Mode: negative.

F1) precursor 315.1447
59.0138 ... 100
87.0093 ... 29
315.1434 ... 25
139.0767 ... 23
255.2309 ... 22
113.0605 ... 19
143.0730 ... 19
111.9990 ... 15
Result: Tentative composition C15H23O7-. A better scan would help confirm this. It comes off at 16.2 min. Energy setting: 30.

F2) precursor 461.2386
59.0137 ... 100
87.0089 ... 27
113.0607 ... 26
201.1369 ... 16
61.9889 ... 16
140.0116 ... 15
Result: Main product ions: 113.0607 C6H9O2-, 87.0089 C3H3O3-, 59.0137 C2H3O2-. Tentative composition C22H37O10-. The spectrum may be mixed. It comes off at 16.2 min. Energy setting: 30.

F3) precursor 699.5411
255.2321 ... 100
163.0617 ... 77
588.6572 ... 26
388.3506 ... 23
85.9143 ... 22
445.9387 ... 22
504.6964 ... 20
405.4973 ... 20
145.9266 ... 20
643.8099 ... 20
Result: Tentative composition C40H75O9-. A better scan would help confirm this. It comes off at 16.2 min. Energy setting: 30.

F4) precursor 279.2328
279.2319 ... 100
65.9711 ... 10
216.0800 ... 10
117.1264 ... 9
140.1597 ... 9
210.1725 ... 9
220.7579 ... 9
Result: Tentative composition C18H31O2-. May be an in-source fragment. It comes off at 16.2 min. Energy setting: 30.

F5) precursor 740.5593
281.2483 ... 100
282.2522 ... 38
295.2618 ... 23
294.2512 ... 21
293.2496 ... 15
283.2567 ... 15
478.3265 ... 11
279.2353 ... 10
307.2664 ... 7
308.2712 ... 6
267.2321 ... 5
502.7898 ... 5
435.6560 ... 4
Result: Tentative composition C42H79NO7P-. It comes off at 16.2 min. Energy setting: 30.

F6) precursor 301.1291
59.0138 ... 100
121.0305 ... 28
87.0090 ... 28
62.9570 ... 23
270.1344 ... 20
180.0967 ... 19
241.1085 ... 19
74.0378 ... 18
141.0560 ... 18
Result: Assigned ions: 241.1085 C12H17O5-, 141.0560 C7H9O3-, 87.0090 C3H3O3-, 59.0138 C2H3O2-. Tentative composition C14H21O7-. The spectrum may be mixed. It comes off at 16.2 min. Energy setting: 30.

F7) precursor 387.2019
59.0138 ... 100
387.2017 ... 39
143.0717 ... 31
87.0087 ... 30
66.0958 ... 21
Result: Fragments: 143.0717 C7H11O3-, 87.0087 C3H3O3-, 59.0138 C2H3O2-. Tentative composition C19H31O8-. It comes off at 16.2 min. Energy setting: 30.

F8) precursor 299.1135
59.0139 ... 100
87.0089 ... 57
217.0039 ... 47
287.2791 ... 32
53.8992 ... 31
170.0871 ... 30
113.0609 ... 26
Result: Tentative composition C14H19O7-. A better scan would help confirm this. The spectrum may be mixed. It comes off at 16.2 min. Energy setting: 30.

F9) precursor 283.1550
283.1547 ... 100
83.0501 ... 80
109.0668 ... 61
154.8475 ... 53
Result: Main product ions: 109.0668 C7H9O-, 83.0501 C5H7O-. Tentative composition C15H23O5-. The spectrum may be mixed. It comes off at 16.2 min. Energy setting: 30.

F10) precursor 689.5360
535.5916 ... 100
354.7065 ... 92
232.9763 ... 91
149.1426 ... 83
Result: Likely inorganic or metal-containing ion. It comes off at 16.2 min. Energy setting: 30.

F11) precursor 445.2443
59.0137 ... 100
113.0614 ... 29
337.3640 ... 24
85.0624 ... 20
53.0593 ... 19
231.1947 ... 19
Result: Ion formula C22H37O9-; adduct and structure open. A better scan would help confirm this. The spectrum may be mixed. It comes off at 16.2 min. Energy setting: 30.

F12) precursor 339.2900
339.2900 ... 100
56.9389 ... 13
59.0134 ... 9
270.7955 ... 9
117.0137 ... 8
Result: Tentative composition C21H39O3-. It comes off at 16.2 min. Energy setting: 30.

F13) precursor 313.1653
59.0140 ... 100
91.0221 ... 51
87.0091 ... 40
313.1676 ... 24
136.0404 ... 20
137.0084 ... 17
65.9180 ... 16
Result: Ion formula C16H25O6-; adduct and structure open. A better scan would help confirm this. The spectrum may be mixed. It comes off at 16.2 min. Energy setting: 30.

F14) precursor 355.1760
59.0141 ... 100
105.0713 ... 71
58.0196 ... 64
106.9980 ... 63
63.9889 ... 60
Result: Tentative composition C18H27O7-. The spectrum may be mixed. It comes off at 16.2 min. Energy setting: 30.

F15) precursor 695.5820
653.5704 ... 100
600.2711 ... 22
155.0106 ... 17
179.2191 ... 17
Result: Tentative composition C42H79O7-. It comes off at 16.2 min. Energy setting: 30.

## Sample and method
Species: Caenorhabditis elegans
Acquired on: Thermo Orbitrap ID-X Tribrid
Sample metadata: material: whole worms (day 1 adults); medium: NGM plates with OP50, 51 mM NaCl; method: negative mode lipidomics, C18; time: day 1 adult; genotype: osm-8(dr170) ptr-23(dr180) double mutant; chromatography: Reversed phase; Thermo Accucore Vanquish C18+ UHPLC (100 x 2.1mm, 1.5um)
Dataset: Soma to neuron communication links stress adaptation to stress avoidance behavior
